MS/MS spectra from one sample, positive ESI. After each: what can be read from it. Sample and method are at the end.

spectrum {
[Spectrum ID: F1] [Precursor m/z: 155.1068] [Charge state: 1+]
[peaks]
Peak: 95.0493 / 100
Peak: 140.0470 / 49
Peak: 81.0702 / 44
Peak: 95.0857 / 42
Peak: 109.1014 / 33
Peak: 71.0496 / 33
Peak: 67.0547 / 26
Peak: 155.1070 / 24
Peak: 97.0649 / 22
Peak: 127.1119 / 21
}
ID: Likely formula C9H14O2 ([M+H]+, ion C9H15O2+). Retention 2.3 min.
Peak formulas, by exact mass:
  m/z 155.1070 precursor
  m/z 127.1119 C8H15O+ (loss of CO)
  m/z 109.1014 C8H13+ (loss of CH2O2)
  m/z 97.0649 C6H9O+ (loss of C3H6O)
  m/z 95.0857 C7H11+ (loss of C2H4O2)
  m/z 95.0493 C6H7O+ (loss of C3H8O)
  m/z 81.0702 C6H9+ (loss of C3H6O2)
  m/z 71.0496 C4H7O+ (loss of C5H8O)
  m/z 67.0547 C5H7+ (loss of C4H8O2)

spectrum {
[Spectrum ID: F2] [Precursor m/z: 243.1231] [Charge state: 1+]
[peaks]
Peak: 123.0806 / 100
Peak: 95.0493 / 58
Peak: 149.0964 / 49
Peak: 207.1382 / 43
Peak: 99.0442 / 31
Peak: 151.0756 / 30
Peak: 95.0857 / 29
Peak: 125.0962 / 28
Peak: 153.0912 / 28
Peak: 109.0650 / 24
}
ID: Likely formula C12H18O5 ([M+H]+, ion C12H19O5+). Retention 2.3 min.
Peak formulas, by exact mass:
  m/z 153.0912 C9H13O2+ (loss of C3H6O3)
  m/z 151.0756 C9H11O2+ (loss of C3H8O3)
  m/z 149.0964 C10H13O+ (loss of C2H6O4)
  m/z 125.0962 C8H13O+
  m/z 123.0806 C8H11O+
  m/z 109.0650 C7H9O+
  m/z 99.0442 C5H7O2+
  m/z 95.0857 C7H11+
  m/z 95.0493 C6H7O+

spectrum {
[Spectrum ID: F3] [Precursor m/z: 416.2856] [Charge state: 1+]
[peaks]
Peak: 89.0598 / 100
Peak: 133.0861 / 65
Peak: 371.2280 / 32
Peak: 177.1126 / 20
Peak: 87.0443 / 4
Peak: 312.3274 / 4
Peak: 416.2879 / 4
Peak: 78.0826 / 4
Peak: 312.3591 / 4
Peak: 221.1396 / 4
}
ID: Likely formula C18H38O9 ([M+NH4]+, ion C18H42NO9+). Likely class: Organooxygen compounds. Retention 2.3 min.
Possible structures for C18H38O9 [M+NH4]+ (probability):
  3,6,9,12,15,18,21,24-octaoxahexacosan-1-ol, CCOCCOCCOCCOCCOCCOCCOCCOCCO, p=0.41
  none of these, p=0.59
Peak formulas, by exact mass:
  m/z 416.2879 precursor
  m/z 371.2280 C16H35O9+ (loss of C2H7N)
  m/z 221.1396 C10H21O5+
  m/z 177.1126 C8H17O4+
  m/z 133.0861 C6H13O3+
  m/z 89.0598 C4H9O2+
  m/z 87.0443 C4H7O2+

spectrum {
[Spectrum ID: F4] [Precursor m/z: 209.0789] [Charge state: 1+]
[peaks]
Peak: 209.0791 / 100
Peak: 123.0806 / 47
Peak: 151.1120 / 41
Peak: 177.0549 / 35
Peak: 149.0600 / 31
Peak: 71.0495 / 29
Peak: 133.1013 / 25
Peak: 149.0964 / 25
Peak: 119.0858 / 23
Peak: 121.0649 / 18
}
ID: Likely formula C9H14O4 ([M+Na]+, ion C9H14NaO4+). Another ion of the same compound would help confirm this. Retention 2.3 min.
Peak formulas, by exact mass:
  m/z 209.0791 precursor
  m/z 149.0600 C9H9O2+ (loss of H5NaO2)
  m/z 123.0806 C8H11O+ (loss of CH3NaO3)
  m/z 121.0649 C8H9O+ (loss of CH5NaO3)
  m/z 71.0495 C4H7O+

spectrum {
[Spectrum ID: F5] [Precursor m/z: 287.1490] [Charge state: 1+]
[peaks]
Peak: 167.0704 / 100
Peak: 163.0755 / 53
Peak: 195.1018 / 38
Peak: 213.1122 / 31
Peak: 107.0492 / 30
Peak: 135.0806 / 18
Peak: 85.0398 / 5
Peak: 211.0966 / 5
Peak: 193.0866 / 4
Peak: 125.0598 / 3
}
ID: [M+H]+ of C14H22O6; best candidate, uncertain: COc1cc(CCCO)cc(OC)c1OC(CO)CO. Likely class: Benzene and substituted derivatives. Retention 2.3 min.
Possible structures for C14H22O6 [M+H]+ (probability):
  COc1cc(CCCO)cc(OC)c1OC(CO)CO, p=0.67
  none of these, p=0.33
Peak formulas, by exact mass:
  m/z 213.1122 C11H17O4+ (loss of C3H6O2)
  m/z 211.0966 C11H15O4+ (loss of C3H8O2)
  m/z 195.1018 C11H15O3+ (loss of C3H8O3)
  m/z 193.0866 C11H13O3+ (loss of C3H10O3)
  m/z 167.0704 C9H11O3+
  m/z 135.0806 C9H11O+
  m/z 107.0492 C7H7O+

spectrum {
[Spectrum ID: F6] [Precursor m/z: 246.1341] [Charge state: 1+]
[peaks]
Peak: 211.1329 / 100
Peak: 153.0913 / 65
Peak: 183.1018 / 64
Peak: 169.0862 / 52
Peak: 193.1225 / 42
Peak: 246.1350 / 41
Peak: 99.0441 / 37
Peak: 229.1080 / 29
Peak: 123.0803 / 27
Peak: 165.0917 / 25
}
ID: Likely formula C11H16O5 ([M+NH4]+, ion C11H20NO5+). Retention 2.4 min.
Peak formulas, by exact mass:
  m/z 246.1350 precursor
  m/z 229.1080 C11H17O5+ (loss of NH3)
  m/z 183.1018 C10H15O3+ (loss of CH5NO2)
  m/z 169.0862 C9H13O3+ (loss of C2H7NO2)
  m/z 165.0917 C10H13O2+ (loss of CH7NO3)
  m/z 153.0913 C9H13O2+ (loss of C2H7NO3)
  m/z 123.0803 C8H11O+
  m/z 99.0441 C5H7O2+

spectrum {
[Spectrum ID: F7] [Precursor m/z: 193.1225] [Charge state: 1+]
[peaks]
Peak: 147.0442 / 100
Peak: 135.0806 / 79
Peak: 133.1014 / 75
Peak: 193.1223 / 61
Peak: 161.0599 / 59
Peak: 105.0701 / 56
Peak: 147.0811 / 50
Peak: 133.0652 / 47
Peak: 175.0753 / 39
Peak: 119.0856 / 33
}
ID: Composition C12H17O2+; not identified further. Retention 2.4 min.
Possible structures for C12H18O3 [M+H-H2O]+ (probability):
  Jasmonic acid, CCC=CCC1C(=O)CCC1CC(=O)O, p=0.11
  none of these, p=0.89
Peak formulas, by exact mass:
  m/z 193.1223 precursor
  m/z 147.0811 C10H11O+ (loss of C2H6O)
  m/z 135.0806 C9H11O+ (loss of C3H6O)
  m/z 133.1014 C10H13+ (loss of C2H4O2)
  m/z 133.0652 C9H9O+ (loss of C3H8O)
  m/z 119.0856 C9H11+ (loss of C3H6O2)
  m/z 105.0701 C8H9+ (loss of C4H8O2)

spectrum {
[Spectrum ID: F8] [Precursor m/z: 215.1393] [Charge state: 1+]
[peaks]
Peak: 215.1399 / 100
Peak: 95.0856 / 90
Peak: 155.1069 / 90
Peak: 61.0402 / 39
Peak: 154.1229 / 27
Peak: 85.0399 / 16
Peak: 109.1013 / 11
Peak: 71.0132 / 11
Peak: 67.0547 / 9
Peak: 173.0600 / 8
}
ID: [M+H]+ of C10H18N2O3; best candidate, uncertain: Dethiobiotin, CC1NC(=O)NC1CCCCCC(=O)O. Retention 2.4 min.
Possible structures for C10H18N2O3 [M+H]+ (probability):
  Dethiobiotin, CC1NC(=O)NC1CCCCCC(=O)O, p=0.58
  none of these, p=0.42
Peak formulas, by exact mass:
  m/z 215.1399 precursor
  m/z 155.1069 C9H15O2+ (loss of CH4N2O)
  m/z 154.1229 C9H16NO+ (loss of CH3NO2)
  m/z 109.1013 C8H13+
  m/z 95.0856 C7H11+
  m/z 85.0399 C3H5N2O+
  m/z 71.0132 C3H3O2+
  m/z 67.0547 C5H7+

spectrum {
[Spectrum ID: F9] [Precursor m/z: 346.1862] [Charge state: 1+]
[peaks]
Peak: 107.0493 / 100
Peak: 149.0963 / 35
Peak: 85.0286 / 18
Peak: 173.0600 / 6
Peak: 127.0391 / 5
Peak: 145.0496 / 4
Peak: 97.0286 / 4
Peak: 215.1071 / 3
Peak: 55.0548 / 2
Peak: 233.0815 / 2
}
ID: [M+NH4]+ of C16H24O7; probably Rhododendrin, CC(CCc1ccc(O)cc1)OC1OC(CO)C(O)C(O)C1O or a near isomer. Likely class: Fatty Acyls. Retention 2.4 min.
Possible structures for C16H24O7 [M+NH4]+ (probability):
  Rhododendrin, CC(CCc1ccc(O)cc1)OC1OC(CO)C(O)C(O)C1O, p=0.70
  CC(O)CCc1ccc(OC2OC(CO)C(O)C(O)C2O)cc1, p=0.06
  none of these, p=0.24
Peak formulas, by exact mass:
  m/z 173.0600 C11H9O2+
  m/z 149.0963 C10H13O+
  m/z 145.0496 C6H9O4+
  m/z 127.0391 C6H7O3+
  m/z 107.0493 C7H7O+
  m/z 85.0286 C4H5O2+

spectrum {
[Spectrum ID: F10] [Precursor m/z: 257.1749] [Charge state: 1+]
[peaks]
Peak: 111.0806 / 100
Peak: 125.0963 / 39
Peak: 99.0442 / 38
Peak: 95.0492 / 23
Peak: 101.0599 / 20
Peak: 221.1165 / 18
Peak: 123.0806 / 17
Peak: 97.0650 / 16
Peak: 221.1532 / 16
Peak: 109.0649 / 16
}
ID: Tentative composition C14H25O4+. Retention 2.4 min.
Peak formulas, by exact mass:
  m/z 221.1532 C14H21O2+ (loss of 2 H2O)
  m/z 125.0963 C8H13O+
  m/z 123.0806 C8H11O+
  m/z 111.0806 C7H11O+
  m/z 109.0649 C7H9O+
  m/z 101.0599 C5H9O2+
  m/z 99.0442 C5H7O2+
  m/z 97.0650 C6H9O+
  m/z 95.0492 C6H7O+

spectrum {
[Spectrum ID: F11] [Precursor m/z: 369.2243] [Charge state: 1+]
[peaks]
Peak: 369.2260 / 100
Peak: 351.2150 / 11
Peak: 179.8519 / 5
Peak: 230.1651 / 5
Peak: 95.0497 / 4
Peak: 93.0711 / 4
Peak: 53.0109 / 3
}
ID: Tentative composition C18H34NaO6+. A better scan would help confirm this. Retention 2.4 min.
Peak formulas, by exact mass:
  m/z 369.2260 precursor
  m/z 351.2150 C18H32NaO5+ (loss of H2O)
  m/z 95.0497 C6H7O+

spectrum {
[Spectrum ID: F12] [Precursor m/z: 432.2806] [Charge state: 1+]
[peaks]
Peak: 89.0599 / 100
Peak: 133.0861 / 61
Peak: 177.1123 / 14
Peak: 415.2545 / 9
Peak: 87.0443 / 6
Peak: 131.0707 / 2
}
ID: [M+NH4]+ of C18H38O10, probably Nonaethylene glycol, OCCOCCOCCOCCOCCOCCOCCOCCOCCO. Likely class: Organooxygen compounds. Retention 2.4 min.
Possible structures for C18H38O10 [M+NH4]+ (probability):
  Nonaethylene glycol, OCCOCCOCCOCCOCCOCCOCCOCCOCCO, p=0.88
  none of these, p=0.12
Peak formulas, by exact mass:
  m/z 415.2545 C18H39O10+ (loss of NH3)
  m/z 177.1123 C8H17O4+ (*CCOCCOCCOCCO)
  m/z 133.0861 C6H13O3+ (*CCOCCOCCO)
  m/z 89.0599 C4H9O2+ (*CCOCCO)
  m/z 87.0443 C4H7O2+

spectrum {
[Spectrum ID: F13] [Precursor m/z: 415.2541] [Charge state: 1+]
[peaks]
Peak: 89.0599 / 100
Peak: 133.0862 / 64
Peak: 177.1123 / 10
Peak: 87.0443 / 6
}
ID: [M+H]+ of C18H38O10, probably Nonaethylene glycol, OCCOCCOCCOCCOCCOCCOCCOCCOCCO. Likely class: Organooxygen compounds. Retention 2.5 min.
Possible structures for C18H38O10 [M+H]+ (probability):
  Nonaethylene glycol, OCCOCCOCCOCCOCCOCCOCCOCCOCCO, p=0.73
  none of these, p=0.27
Peak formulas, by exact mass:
  m/z 177.1123 C8H17O4+ (*CCOCCOCCOCCO)
  m/z 133.0862 C6H13O3+ (*CCOCCOCCO)
  m/z 89.0599 C4H9O2+ (*CCOCCO)
  m/z 87.0443 C4H7O2+

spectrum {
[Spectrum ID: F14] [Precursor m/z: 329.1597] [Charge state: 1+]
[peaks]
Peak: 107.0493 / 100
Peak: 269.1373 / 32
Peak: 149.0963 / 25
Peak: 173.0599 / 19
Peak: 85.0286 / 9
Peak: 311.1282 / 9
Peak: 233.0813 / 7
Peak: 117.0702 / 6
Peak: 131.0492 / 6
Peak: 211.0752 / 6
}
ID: [M+H]+ of C16H24O7; a weak lead is Rhododendrin, CC(CCc1ccc(O)cc1)OC1OC(CO)C(O)C(O)C1O or something close to it. Retention 2.5 min.
Possible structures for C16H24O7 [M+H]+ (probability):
  Rhododendrin, CC(CCc1ccc(O)cc1)OC1OC(CO)C(O)C(O)C1O, p=0.38
  CC(O)CCc1ccc(OC2OC(CO)C(O)C(O)C2O)cc1, p=0.06
  none of these, p=0.56
Peak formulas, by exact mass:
  m/z 233.0813 C13H13O4+ (loss of C3H12O3)
  m/z 211.0752 C14H11O2+
  m/z 173.0599 C11H9O2+
  m/z 149.0963 C10H13O+
  m/z 131.0492 C9H7O+
  m/z 117.0702 C9H9+
  m/z 107.0493 C7H7O+
  m/z 85.0286 C4H5O2+

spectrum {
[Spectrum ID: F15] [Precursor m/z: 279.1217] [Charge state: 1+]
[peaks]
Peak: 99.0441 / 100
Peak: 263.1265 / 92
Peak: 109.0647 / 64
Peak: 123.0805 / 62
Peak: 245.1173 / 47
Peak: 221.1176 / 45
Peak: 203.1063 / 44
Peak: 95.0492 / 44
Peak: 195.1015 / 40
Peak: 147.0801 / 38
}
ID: Tentative composition C13H20NaO5+. Another ion of the same compound would help confirm this. Retention 2.5 min.
Peak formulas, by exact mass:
  m/z 221.1176 C13H17O3+ (loss of H3NaO2)
  m/z 203.1063 C13H15O2+ (loss of H5NaO3)
  m/z 195.1015 C11H15O3+ (loss of C2H5NaO2)
  m/z 147.0801 C10H11O+
  m/z 123.0805 C8H11O+
  m/z 109.0647 C7H9O+
  m/z 99.0441 C5H7O2+
  m/z 95.0492 C6H7O+

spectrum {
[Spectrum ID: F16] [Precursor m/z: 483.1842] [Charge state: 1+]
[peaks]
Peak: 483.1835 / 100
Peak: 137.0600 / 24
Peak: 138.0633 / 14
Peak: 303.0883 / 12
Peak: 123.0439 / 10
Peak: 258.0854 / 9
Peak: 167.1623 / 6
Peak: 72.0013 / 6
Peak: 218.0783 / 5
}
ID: Small ions: 137.0600 C8H9O2+, 123.0439 C7H7O2+. No confident formula. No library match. Retention 2.5 min.

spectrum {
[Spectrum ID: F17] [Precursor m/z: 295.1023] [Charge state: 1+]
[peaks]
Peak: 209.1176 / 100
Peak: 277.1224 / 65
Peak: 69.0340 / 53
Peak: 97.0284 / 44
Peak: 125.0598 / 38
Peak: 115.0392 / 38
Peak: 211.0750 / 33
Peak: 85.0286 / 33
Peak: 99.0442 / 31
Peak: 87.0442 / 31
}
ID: Likely formula C11H18O9 ([M+H]+, ion C11H19O9+). Retention 2.5 min.
Peak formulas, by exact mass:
  m/z 125.0598 C7H9O2+
  m/z 115.0392 C5H7O3+
  m/z 99.0442 C5H7O2+
  m/z 97.0284 C5H5O2+
  m/z 87.0442 C4H7O2+
  m/z 85.0286 C4H5O2+
  m/z 69.0340 C4H5O+

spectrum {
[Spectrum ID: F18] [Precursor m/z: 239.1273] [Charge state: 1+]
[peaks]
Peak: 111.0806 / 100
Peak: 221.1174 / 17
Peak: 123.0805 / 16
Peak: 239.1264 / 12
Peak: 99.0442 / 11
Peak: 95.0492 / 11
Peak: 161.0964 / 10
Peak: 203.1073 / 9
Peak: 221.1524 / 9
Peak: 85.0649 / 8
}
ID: Composition C13H19O4+; not identified further. A better scan would help confirm this. Retention 2.5 min.
Peak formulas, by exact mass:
  m/z 239.1264 precursor
  m/z 221.1174 C13H17O3+ (loss of H2O)
  m/z 203.1073 C13H15O2+ (loss of 2 H2O)
  m/z 161.0964 C11H13O+ (loss of C2H6O3)
  m/z 123.0805 C8H11O+
  m/z 111.0806 C7H11O+
  m/z 99.0442 C5H7O2+
  m/z 95.0492 C6H7O+
  m/z 85.0649 C5H9O+

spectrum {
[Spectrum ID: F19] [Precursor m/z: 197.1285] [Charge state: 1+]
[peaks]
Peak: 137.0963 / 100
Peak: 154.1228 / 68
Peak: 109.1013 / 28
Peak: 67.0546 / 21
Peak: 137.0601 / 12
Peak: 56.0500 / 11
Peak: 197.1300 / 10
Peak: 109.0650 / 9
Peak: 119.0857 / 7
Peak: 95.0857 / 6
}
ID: Likely formula C10H16N2O2 ([M+H]+, ion C10H17N2O2+). Retention 2.5 min.
Peak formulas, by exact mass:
  m/z 197.1300 precursor
  m/z 154.1228 C9H16NO+ (loss of HNCO)
  m/z 137.0963 C9H13O+ (loss of CH4N2O)
  m/z 137.0601 C8H9O2+ (loss of C2H8N2)
  m/z 119.0857 C9H11+ (loss of CH6N2O2)
  m/z 109.1013 C8H13+ (loss of C2H4N2O2)
  m/z 109.0650 C7H9O+ (loss of C3H8N2O)
  m/z 95.0857 C7H11+
  m/z 67.0546 C5H7+
  m/z 56.0500 C3H6N+

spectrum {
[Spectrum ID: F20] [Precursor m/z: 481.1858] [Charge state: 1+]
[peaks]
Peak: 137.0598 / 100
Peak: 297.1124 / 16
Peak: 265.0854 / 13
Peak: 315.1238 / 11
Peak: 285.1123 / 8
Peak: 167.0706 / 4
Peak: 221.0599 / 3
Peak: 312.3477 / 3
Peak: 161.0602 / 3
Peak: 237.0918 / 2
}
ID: Tentative composition C27H29O8+. Retention 2.5 min.
Peak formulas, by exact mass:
  m/z 315.1238 C18H19O5+
  m/z 297.1124 C18H17O4+
  m/z 285.1123 C17H17O4+
  m/z 265.0854 C17H13O3+
  m/z 137.0598 C8H9O2+

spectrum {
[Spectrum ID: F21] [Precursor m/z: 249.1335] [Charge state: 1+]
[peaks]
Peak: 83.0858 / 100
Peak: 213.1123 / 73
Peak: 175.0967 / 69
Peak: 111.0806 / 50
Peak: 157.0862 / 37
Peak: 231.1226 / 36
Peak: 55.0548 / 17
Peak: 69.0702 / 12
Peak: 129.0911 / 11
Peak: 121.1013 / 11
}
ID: A weak lead: MG 8:1;O2, C11H20O6, [M+H]+. Retention 2.5 min.
Peak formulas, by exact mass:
  m/z 231.1226 C11H19O5+ (loss of H2O)
  m/z 213.1123 C11H17O4+ (loss of 2 H2O)
  m/z 175.0967 C8H15O4+ (loss of C3H6O2)
  m/z 157.0862 C8H13O3+ (loss of C3H8O3)
  m/z 129.0911 C7H13O2+
  m/z 121.1013 C9H13+
  m/z 111.0806 C7H11O+
  m/z 83.0858 C6H11+
  m/z 69.0702 C5H9+
  m/z 55.0548 C4H7+

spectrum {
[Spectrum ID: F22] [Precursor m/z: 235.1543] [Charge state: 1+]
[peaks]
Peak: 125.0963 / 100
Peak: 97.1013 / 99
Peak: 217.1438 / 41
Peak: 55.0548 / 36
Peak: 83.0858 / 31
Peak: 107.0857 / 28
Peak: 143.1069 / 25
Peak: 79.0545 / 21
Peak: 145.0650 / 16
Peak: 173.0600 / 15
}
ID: A weak lead: MG 8:0;O, C11H22O5, [M+H]+. Retention 2.6 min.
Peak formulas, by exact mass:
  m/z 217.1438 C11H21O4+ (loss of H2O)
  m/z 143.1069 C8H15O2+ (loss of C3H8O3)
  m/z 125.0963 C8H13O+
  m/z 107.0857 C8H11+
  m/z 97.1013 C7H13+
  m/z 83.0858 C6H11+
  m/z 79.0545 C6H7+
  m/z 55.0548 C4H7+

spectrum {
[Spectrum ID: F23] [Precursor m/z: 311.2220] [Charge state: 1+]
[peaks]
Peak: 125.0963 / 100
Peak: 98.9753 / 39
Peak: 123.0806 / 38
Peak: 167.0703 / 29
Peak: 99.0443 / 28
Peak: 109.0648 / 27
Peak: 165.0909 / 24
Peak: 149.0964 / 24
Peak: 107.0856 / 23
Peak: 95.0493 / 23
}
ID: Likely formula C18H30O4 ([M+H]+, ion C18H31O4+). Retention 2.6 min.
Peak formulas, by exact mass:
  m/z 167.0703 C9H11O3+
  m/z 165.0909 C10H13O2+
  m/z 149.0964 C10H13O+
  m/z 125.0963 C8H13O+
  m/z 123.0806 C8H11O+
  m/z 109.0648 C7H9O+
  m/z 107.0856 C8H11+
  m/z 99.0443 C5H7O2+
  m/z 95.0493 C6H7O+

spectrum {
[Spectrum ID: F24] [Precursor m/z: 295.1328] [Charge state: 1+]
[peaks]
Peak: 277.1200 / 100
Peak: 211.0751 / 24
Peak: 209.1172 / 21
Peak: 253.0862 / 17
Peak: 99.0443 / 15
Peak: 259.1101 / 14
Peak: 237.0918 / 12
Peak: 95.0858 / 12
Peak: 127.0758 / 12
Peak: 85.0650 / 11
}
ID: Likely formula C19H18O3 ([M+H]+, ion C19H19O3+). A better scan would help confirm this. Retention 2.6 min.
Peak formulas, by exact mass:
  m/z 253.0862 C16H13O3+ (loss of C3H6)
  m/z 237.0918 C16H13O2+ (loss of C3H6O)
  m/z 211.0751 C14H11O2+ (loss of C5H8O)
  m/z 127.0758 C7H11O2+
  m/z 99.0443 C5H7O2+
  m/z 95.0858 C7H11+
  m/z 85.0650 C5H9O+

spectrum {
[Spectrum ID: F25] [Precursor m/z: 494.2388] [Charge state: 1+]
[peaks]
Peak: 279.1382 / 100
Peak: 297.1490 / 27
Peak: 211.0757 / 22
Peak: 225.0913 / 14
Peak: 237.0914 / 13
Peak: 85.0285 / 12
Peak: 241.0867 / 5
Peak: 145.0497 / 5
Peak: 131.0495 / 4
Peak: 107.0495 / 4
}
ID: Likely formula C25H32O9 ([M+NH4]+, ion C25H36NO9+). Some main peaks are unassigned, so the spectrum may be mixed. Retention 2.7 min.

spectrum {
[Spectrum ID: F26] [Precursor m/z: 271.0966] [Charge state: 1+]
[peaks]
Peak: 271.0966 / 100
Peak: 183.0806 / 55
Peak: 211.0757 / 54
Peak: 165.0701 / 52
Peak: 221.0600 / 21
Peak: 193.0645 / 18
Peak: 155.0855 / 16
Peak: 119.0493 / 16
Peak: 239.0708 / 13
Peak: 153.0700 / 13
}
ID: [M+H]+ of C16H14O4; a weak lead is COc1cc(C=Cc2ccc(O)c(C=O)c2)ccc1O or something close to it. Likely class: Stilbenes. Retention 2.7 min.
Possible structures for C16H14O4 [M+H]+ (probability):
  COc1cc(C=Cc2ccc(O)c(C=O)c2)ccc1O, p=0.12
  COc1cc(C=Cc2ccc(O)cc2)cc(C=O)c1O (in silico), p=0.05
  none of these, p=0.83
Peak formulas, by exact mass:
  m/z 271.0966 precursor
  m/z 239.0708 C15H11O3+ (loss of CH4O)
  m/z 221.0600 C15H9O2+ (loss of CH6O2)
  m/z 211.0757 C14H11O2+ (loss of C2H4O2)
  m/z 193.0645 C14H9O+ (loss of C2H6O3)
  m/z 183.0806 C13H11O+ (loss of C3H4O3)
  m/z 165.0701 C13H9+
  m/z 155.0855 C12H11+
  m/z 153.0700 C12H9+
  m/z 119.0493 C8H7O+

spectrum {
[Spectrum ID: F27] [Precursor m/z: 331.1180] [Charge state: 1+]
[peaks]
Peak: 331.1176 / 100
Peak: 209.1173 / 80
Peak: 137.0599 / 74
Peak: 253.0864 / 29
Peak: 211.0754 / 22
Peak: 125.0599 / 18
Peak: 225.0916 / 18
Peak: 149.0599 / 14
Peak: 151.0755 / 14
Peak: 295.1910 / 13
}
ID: Composition C18H19O6+; not identified further. Retention 2.7 min.
Possible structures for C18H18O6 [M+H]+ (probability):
  Ficusal, COc1cc(C2Oc3c(OC)cc(C=O)cc3C2CO)ccc1O, p=0.07
  COc1cc(O)cc(C2Oc3c(OC)cc(C=O)cc3C2CO)c1, p=0.03
  none of these, p=0.90
Peak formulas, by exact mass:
  m/z 331.1176 precursor
  m/z 253.0864 C16H13O3+ (loss of C2H6O3)
  m/z 225.0916 C15H13O2+
  m/z 211.0754 C14H11O2+
  m/z 151.0755 C9H11O2+
  m/z 149.0599 C9H9O2+
  m/z 137.0599 C8H9O2+
  m/z 125.0599 C7H9O2+

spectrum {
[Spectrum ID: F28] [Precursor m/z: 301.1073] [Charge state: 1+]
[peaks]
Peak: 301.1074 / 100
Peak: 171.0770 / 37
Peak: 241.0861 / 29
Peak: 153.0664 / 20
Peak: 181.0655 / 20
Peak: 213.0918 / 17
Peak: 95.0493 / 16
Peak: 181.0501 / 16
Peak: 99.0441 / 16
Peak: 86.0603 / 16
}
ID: Losses from the precursor: C2H4O2 to 241.0861. Small ions: 171.0770 C7H11N2O3+, 153.0664 C7H9N2O2+, 99.0441 C5H7O2+, 95.0493 C6H7O+, 86.0603 C4H8NO+. No confident formula. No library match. Retention 2.7 min.

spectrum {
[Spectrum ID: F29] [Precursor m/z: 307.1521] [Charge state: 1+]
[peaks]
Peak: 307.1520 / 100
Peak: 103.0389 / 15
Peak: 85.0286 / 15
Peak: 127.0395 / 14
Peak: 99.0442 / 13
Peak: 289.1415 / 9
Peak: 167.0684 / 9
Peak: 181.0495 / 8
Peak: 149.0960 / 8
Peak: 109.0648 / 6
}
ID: Likely formula C15H24O5 ([M+Na]+, ion C15H24NaO5+). Retention 2.7 min.
Peak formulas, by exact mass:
  m/z 307.1520 precursor
  m/z 289.1415 C15H22NaO4+ (loss of H2O)
  m/z 181.0495 C9H9O4+
  m/z 167.0684 C7H12NaO3+
  m/z 149.0960 C10H13O+
  m/z 127.0395 C6H7O3+
  m/z 109.0648 C7H9O+
  m/z 103.0389 C4H7O3+
  m/z 99.0442 C5H7O2+
  m/z 85.0286 C4H5O2+

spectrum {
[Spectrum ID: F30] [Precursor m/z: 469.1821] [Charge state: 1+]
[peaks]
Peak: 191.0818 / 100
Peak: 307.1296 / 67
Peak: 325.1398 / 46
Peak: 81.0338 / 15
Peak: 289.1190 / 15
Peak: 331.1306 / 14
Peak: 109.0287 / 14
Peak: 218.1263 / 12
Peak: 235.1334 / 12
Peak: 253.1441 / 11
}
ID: Tentative composition C21H29N2O10+. A better scan would help confirm this. Retention 2.8 min.
Peak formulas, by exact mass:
  m/z 325.1398 C15H21N2O6+
  m/z 307.1296 C15H19N2O5+
  m/z 289.1190 C15H17N2O4+
  m/z 253.1441 C14H21O4+
  m/z 235.1334 C14H19O3+
  m/z 191.0818 C10H11N2O2+
  m/z 109.0287 C6H5O2+
  m/z 81.0338 C5H5O+

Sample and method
Sample origin: Homo sapiens
Instrument: Q Exactive
Study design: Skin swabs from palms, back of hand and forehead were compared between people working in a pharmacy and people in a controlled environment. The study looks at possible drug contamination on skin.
Material: skin swab
Project: Pharm vs Control Skin study
Tags: Skin, Metabolomics, Drugs
